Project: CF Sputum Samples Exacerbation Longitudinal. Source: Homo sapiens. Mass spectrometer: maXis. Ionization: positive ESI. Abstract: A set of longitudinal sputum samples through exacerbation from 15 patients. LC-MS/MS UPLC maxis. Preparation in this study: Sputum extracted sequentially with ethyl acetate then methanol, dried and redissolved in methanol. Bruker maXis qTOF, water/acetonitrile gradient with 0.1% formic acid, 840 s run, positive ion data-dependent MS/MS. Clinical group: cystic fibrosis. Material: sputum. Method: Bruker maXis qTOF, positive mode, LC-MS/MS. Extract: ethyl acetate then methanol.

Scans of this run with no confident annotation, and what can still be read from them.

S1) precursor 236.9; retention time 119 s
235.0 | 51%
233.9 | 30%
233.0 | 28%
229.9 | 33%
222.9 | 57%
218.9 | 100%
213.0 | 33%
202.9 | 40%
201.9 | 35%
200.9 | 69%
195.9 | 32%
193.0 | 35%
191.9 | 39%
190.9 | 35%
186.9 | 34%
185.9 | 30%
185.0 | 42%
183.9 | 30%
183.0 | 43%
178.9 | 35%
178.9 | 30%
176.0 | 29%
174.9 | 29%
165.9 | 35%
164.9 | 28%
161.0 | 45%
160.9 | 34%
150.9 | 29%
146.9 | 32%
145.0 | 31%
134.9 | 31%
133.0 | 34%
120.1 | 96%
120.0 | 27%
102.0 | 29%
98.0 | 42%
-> Reads as inorganic or metal-containing ion.

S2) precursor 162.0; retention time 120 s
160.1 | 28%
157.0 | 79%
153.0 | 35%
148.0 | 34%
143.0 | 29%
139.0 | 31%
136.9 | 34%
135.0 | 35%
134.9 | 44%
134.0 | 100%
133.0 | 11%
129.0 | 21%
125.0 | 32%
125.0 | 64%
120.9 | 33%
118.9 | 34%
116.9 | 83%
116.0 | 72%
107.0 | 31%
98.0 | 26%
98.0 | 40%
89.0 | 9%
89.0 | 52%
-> Reads as inorganic or metal-containing ion. This scan alone may not settle the call.

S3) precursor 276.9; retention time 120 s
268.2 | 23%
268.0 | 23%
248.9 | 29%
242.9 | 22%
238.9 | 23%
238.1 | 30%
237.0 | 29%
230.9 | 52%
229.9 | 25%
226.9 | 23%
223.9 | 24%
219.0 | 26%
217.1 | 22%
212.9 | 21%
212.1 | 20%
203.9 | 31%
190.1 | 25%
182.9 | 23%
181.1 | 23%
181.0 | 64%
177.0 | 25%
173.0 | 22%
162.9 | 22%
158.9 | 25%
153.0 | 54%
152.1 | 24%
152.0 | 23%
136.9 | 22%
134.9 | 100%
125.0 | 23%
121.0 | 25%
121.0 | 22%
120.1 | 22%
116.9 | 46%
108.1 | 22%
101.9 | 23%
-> Reads as inorganic or metal-containing ion.

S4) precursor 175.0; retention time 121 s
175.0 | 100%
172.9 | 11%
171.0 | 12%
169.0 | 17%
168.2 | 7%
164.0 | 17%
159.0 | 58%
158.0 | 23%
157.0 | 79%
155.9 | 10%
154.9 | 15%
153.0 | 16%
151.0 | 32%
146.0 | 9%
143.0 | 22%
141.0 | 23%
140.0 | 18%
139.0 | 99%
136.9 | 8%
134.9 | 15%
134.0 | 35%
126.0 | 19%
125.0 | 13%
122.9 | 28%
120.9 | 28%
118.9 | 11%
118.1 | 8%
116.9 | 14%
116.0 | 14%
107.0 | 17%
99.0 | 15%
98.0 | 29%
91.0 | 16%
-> Reads as inorganic or metal-containing ion.

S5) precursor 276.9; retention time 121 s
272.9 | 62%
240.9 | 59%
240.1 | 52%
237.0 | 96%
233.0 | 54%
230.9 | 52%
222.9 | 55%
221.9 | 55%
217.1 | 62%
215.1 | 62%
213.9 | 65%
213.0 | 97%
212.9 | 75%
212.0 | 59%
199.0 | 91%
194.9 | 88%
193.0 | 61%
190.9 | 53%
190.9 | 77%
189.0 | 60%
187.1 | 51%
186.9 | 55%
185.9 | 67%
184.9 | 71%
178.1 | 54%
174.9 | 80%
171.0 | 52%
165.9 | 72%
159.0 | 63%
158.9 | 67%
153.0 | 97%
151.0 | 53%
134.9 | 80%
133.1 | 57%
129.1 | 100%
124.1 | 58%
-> Reads as inorganic or metal-containing ion.

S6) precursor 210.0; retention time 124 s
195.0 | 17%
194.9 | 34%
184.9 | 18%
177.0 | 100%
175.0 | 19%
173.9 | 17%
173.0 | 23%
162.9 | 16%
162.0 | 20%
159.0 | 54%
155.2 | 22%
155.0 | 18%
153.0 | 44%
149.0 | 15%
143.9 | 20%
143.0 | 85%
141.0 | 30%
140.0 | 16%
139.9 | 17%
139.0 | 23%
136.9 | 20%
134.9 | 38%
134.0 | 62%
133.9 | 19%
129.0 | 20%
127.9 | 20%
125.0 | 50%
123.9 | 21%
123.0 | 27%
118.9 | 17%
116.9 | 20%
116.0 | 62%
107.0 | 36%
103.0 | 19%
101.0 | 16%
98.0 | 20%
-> Reads as inorganic or metal-containing ion.

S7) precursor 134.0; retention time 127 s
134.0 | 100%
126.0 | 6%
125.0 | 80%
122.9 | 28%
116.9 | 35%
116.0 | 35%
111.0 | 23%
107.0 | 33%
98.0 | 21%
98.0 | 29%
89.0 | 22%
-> Reads as inorganic or metal-containing ion.

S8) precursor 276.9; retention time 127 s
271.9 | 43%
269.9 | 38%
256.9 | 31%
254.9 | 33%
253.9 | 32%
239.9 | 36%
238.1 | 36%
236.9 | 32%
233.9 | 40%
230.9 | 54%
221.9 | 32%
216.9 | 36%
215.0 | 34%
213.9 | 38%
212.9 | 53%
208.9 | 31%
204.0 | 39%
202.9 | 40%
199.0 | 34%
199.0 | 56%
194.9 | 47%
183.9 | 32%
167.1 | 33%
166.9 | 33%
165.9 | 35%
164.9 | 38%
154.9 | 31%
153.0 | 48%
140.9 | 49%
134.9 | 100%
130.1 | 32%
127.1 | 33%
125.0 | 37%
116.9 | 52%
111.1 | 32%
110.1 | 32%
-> Reads as inorganic or metal-containing ion.

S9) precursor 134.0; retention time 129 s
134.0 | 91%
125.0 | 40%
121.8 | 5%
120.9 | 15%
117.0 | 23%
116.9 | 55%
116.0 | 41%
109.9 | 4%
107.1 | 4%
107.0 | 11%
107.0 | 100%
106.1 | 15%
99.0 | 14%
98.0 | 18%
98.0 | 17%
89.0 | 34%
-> Reads as inorganic or metal-containing ion.

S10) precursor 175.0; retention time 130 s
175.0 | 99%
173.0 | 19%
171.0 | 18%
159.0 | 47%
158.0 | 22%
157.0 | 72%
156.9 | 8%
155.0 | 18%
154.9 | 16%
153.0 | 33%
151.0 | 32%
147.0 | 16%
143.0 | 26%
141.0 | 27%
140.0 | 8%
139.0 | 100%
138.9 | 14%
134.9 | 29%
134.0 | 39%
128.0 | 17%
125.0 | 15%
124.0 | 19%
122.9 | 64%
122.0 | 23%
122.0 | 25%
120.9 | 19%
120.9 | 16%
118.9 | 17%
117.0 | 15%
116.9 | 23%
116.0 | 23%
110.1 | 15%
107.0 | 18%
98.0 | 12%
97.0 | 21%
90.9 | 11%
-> Reads as inorganic or metal-containing ion.

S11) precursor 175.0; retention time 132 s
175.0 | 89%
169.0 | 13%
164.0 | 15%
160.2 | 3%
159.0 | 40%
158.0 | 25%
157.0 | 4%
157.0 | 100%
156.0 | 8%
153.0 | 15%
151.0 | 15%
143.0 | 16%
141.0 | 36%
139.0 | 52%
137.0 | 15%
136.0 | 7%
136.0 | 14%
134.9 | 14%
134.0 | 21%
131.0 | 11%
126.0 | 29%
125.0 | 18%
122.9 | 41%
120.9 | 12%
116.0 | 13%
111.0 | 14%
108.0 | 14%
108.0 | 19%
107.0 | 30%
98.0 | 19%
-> Reads as inorganic or metal-containing ion.

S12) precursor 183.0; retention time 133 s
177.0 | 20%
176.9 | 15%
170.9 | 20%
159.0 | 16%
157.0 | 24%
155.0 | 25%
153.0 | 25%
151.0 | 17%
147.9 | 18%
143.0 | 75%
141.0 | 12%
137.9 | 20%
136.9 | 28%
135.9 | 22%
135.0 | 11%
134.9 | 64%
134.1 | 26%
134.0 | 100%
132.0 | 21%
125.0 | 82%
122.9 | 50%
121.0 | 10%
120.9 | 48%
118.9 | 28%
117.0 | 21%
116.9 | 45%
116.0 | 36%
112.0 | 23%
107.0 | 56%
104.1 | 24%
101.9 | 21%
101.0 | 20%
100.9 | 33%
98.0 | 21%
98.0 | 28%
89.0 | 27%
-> Reads as inorganic or metal-containing ion.

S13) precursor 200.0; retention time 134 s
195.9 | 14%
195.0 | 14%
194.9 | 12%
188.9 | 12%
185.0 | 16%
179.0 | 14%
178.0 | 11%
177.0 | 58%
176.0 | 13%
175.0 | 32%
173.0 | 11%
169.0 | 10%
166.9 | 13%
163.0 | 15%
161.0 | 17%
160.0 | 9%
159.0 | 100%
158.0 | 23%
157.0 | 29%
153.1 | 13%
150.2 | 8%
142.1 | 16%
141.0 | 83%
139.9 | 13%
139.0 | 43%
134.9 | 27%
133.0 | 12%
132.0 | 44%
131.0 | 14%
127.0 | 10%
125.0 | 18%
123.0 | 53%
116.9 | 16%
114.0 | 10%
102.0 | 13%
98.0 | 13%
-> Reads as inorganic or metal-containing ion.

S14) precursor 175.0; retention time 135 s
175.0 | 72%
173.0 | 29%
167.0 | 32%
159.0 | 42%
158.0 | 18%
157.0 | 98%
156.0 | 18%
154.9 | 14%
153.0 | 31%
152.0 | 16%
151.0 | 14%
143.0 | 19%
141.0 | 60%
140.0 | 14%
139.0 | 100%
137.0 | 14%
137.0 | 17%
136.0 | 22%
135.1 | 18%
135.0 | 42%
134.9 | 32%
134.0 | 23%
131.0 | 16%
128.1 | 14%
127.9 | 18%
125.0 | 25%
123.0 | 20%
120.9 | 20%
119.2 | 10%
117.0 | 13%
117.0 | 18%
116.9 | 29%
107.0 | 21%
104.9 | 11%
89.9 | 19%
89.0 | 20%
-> Reads as inorganic or metal-containing ion.

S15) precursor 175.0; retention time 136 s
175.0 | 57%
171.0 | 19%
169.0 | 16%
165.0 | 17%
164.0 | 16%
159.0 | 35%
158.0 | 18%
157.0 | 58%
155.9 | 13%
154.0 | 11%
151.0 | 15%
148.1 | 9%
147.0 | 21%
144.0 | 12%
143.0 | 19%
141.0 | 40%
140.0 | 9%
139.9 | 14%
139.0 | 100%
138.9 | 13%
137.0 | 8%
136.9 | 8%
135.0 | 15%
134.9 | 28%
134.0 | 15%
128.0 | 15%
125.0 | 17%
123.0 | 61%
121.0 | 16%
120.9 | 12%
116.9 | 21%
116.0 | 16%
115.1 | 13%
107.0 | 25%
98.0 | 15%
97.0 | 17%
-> Reads as inorganic or metal-containing ion.

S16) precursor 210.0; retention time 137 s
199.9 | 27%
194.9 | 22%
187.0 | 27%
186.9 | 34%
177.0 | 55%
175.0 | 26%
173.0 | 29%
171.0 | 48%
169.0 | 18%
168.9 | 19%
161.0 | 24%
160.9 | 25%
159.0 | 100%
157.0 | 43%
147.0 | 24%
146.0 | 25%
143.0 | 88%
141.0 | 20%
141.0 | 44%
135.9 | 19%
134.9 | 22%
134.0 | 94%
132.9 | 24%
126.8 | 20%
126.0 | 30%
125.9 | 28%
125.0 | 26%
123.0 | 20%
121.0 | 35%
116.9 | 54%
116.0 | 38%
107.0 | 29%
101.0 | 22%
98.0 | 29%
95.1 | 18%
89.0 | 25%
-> Reads as inorganic or metal-containing ion.
